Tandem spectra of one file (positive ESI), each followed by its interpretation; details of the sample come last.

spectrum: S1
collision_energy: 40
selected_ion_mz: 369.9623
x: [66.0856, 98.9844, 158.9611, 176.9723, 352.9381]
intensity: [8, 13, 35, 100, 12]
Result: Reads as inorganic or metal-containing ion. Confidence 0.80. Observed at 11.8 min.

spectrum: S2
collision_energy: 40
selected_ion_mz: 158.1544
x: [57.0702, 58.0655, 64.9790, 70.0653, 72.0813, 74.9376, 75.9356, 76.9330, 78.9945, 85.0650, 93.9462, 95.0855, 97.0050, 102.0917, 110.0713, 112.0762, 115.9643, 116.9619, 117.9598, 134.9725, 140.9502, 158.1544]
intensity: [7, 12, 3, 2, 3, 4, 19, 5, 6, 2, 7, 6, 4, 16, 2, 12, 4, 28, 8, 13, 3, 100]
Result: Best ion formula, uncertain: C9H20NO+. Observed at 11.8 min.

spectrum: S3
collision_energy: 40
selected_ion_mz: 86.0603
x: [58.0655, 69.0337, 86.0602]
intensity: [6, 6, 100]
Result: C4H8NO+; most likely C4H7NO as [M+H]+. No structure assigned. Confidence 0.87. Observed at 11.8 min.
Chance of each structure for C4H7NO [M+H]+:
- 0.17 2-Pyrrolidinone, OC1=NCCC1
- 0.06 Methacrylamide, C=C(C)C(N)=O
- 0.77 something else

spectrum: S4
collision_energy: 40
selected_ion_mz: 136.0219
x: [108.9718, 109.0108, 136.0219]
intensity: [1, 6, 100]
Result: The ion is C7H6NS+. This scan alone may not settle the call. Confidence 0.90. The spectrum may be mixed. Observed at 11.8 min.

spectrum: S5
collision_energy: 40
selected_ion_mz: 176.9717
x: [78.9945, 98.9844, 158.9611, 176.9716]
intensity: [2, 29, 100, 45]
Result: Tentatively Medronic acid, O=P(O)(O)CP(=O)(O)O (CH6O6P2, [M+H]+). Class: Organic phosphonic acids and derivatives. Confidence 0.54. Observed at 11.8 min.
Chance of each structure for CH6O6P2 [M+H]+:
- 0.54 Medronic acid, O=P(O)(O)CP(=O)(O)O
- 0.46 something else

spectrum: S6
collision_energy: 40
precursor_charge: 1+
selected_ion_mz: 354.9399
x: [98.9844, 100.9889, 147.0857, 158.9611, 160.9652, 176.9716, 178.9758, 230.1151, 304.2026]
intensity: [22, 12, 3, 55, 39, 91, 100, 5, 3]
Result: Reads as inorganic or metal-containing ion. Confidence 0.80. Observed at 11.8 min.

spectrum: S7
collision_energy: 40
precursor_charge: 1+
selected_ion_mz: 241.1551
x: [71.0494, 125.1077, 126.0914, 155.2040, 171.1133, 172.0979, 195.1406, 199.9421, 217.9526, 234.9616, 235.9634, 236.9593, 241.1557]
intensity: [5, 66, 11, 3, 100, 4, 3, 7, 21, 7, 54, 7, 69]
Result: Best ion formula, uncertain: C12H21N2O3+. Confidence 0.64. Observed at 11.9 min.

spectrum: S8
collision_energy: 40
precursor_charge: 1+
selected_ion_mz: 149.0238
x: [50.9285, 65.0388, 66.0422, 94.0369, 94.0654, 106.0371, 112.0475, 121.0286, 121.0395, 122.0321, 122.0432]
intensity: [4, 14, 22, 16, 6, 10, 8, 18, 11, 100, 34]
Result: Best ion formula, uncertain: C8H5O3+. May be an in-source fragment. Much of the strong signal is not assigned to this ion. Observed at 11.9 min.

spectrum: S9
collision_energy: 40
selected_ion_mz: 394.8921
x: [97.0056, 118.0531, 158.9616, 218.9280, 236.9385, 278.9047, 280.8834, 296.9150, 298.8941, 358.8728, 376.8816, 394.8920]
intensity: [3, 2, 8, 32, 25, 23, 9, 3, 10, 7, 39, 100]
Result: Reads as inorganic or metal-containing ion. Confidence 0.80. Observed at 11.9 min.

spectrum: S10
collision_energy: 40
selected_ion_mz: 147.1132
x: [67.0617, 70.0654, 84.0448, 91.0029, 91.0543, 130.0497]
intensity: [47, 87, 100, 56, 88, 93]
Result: The ion is C6H15N2O2+. The spectrum may be mixed. Observed at 11.9 min.

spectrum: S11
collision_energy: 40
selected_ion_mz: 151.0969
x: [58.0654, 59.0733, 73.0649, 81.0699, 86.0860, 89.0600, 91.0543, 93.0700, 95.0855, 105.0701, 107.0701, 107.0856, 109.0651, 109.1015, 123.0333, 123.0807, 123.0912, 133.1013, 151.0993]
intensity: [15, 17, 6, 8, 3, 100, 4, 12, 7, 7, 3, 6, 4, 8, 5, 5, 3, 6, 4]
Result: Tentatively Triethylene glycol, OCCOCCOCCO (C6H14O4, [M+H]+). Class: Organooxygen compounds. Confidence 0.67. Observed at 11.9 min.
Chance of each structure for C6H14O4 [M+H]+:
- 0.67 Triethylene glycol, OCCOCCOCCO
- 0.33 something else

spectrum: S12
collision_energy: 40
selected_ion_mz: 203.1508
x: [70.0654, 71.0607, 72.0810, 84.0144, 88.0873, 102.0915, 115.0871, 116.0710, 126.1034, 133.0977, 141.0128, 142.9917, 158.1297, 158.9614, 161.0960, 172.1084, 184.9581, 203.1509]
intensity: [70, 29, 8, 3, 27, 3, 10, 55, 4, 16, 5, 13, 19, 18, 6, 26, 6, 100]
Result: Tentatively Symmetric dimethylarginine, CN=C(NC)NCCCC(N)C(=O)O (C8H18N4O2, [M+H]+). Class: Carboxylic acids and derivatives. Confidence 0.51. Observed at 11.9 min.
Chance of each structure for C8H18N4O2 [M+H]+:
- 0.51 Symmetric dimethylarginine, CN=C(NC)NCCCC(N)C(=O)O
- 0.12 N,N-dimethylarginine, [H]N=C(NCCCC(N)C(=O)O)N(C)C
- 0.37 something else

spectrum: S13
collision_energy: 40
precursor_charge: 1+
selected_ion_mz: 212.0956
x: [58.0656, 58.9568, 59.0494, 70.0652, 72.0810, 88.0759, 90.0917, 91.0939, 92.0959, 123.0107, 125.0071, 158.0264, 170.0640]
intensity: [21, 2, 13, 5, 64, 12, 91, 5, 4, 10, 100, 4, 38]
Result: C7H18NO4S+; most likely C7H17NO4S as [M+H]+. No structure assigned. Class: Organic sulfonic acids and derivatives. Confidence 0.74. Observed at 11.9 min.
Chance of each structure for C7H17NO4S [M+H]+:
- 0.36 C[N+](C)(CCO)CCCS(=O)(=O)[O-]
- 0.04 CCN(CCO)CCCS(=O)(=O)O (in silico)
- 0.60 something else

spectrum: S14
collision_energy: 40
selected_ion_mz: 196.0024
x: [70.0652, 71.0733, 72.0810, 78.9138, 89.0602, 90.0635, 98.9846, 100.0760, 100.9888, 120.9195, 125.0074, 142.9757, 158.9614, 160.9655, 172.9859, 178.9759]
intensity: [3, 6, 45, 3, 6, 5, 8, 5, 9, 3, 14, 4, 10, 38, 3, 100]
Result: Reads as inorganic or metal-containing ion. Confidence 0.80. Observed at 11.9 min.

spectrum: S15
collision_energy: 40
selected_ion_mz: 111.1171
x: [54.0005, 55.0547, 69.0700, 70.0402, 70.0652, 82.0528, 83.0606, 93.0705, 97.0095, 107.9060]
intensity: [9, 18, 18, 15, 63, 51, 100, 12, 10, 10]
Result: Low-mass fragments fit 69.0700 C5H9+, 55.0547 C4H7+. The spectrum may be mixed. Observed at 11.9 min.

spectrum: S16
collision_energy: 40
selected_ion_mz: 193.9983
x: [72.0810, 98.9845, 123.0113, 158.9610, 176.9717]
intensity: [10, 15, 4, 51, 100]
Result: [M+NH4]+ of CH6O6P2, probably Medronic acid, O=P(O)(O)CP(=O)(O)O. Class: Organic phosphonic acids and derivatives. Confidence 0.80. Observed at 11.9 min.
Chance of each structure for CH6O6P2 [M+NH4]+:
- 0.80 Medronic acid, O=P(O)(O)CP(=O)(O)O
- 0.20 something else

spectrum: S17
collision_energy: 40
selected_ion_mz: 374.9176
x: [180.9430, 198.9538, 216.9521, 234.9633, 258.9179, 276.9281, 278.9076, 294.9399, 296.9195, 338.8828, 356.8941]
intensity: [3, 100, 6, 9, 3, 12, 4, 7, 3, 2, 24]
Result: Reads as inorganic or metal-containing ion. Confidence 0.80. Observed at 11.9 min.

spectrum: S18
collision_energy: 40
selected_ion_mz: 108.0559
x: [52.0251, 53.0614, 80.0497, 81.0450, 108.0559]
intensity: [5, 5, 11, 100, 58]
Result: C5H6N3+; most likely C5H5N3 as [M+H]+. No structure assigned. Confidence 0.89. Observed at 11.9 min.

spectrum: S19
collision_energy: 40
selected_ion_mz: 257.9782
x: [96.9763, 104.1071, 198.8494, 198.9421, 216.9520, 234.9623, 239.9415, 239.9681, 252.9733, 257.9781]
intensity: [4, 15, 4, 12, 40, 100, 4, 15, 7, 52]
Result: Reads as inorganic or metal-containing ion. Confidence 0.80. Observed at 11.9 min.

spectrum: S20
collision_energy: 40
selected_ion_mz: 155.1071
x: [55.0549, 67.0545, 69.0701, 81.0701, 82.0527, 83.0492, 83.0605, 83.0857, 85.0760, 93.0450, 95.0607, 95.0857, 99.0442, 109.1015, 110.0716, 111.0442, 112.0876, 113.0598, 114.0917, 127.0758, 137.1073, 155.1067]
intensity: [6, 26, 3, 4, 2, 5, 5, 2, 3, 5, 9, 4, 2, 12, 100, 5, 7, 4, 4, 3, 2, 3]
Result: C9H15O2+; most likely C9H14O2 as [M+H]+. No structure assigned. The spectrum may be mixed. Observed at 11.9 min.

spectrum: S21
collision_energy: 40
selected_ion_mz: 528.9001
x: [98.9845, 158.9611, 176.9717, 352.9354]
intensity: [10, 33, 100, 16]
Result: Reads as inorganic or metal-containing ion. Confidence 0.80. Observed at 11.9 min.

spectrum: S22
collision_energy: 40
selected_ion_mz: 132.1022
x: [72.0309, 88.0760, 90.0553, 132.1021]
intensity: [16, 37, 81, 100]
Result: C6H14NO2+; most likely C6H13NO2 as [M+H]+. No structure assigned. Confidence 0.85. Observed at 11.9 min.

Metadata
Acquired on: Thermo Q Exactive HF-X Orbitrap
Method: positive ion data-dependent MS/MS
Run type: pooled QC
This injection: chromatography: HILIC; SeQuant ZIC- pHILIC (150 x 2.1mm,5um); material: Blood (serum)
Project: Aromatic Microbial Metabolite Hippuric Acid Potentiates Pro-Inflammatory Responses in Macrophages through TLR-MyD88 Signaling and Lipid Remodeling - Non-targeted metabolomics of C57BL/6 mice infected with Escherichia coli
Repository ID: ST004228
